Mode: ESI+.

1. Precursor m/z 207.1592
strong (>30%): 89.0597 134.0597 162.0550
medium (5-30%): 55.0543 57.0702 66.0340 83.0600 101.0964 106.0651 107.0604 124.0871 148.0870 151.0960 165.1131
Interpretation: Low-mass fragments fit 165.1131 C8H13N4+, 148.0870 C8H10N3+, 124.0871 C6H10N3+, 107.0604 C6H7N2+, 106.0651 C7H8N+, 101.0964 C6H13O+, 89.0597 C4H9O2+, 83.0600 C4H7N2+, 66.0340 C4H4N+, 57.0702 C4H9+. Often a marker: 89.0597 (polyethylene glycol unit); isomers are possible. RT = 8.2 min

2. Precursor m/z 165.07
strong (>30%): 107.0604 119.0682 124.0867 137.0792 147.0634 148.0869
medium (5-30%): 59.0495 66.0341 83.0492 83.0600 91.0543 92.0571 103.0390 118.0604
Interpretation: Low-mass fragments fit 59.0495 C3H7O+. RT = 8.2 min

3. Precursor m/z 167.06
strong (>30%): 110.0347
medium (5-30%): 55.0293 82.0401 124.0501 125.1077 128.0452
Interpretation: Not annotated. RT = 8.2 min

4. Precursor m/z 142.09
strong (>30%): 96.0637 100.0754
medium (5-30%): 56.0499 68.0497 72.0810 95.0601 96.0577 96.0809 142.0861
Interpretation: Not annotated. RT = 8.2 min

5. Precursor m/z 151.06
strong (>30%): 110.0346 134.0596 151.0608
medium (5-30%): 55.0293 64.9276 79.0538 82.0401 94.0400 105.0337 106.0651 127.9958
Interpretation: Low-mass fragments fit 110.0346 C4H4N3O+, 94.0400 C4H4N3+, 82.0401 C3H4N3+, 55.0293 C2H3N2+. RT = 8.2 min

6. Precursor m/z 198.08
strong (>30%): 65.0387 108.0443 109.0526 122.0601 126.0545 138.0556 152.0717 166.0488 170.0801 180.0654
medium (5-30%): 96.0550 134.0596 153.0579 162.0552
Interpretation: Low-mass fragments fit 65.0387 C5H5+. RT = 8.2 min

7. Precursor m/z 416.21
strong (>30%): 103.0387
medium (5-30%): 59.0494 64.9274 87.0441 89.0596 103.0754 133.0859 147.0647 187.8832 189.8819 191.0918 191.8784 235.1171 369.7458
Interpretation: Low-mass fragments fit 133.0859 C6H13O3+, 103.0754 C5H11O2+, 103.0387 C4H7O3+, 89.0596 C4H9O2+, 87.0441 C4H7O2+, 59.0494 C3H7O+. RT = 8.2 min

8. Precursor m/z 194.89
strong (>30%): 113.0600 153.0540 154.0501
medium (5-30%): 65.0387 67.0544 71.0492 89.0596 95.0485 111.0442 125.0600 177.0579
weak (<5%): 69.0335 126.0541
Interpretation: No confident match or formula. RT = 8.2 min

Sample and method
Sample origin: Homo sapiens
Mass spectrometer: Q Exactive
Preparation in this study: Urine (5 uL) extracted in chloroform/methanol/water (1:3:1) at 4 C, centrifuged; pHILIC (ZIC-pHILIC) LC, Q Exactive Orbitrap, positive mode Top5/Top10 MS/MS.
Run details: clinical group: resistant hypertension patients; smoking: NonSmoker; material: urine; extract: chloroform/methanol/water (1:3:1); method: pHILIC, Q Exactive, positive mode MS/MS
Dataset: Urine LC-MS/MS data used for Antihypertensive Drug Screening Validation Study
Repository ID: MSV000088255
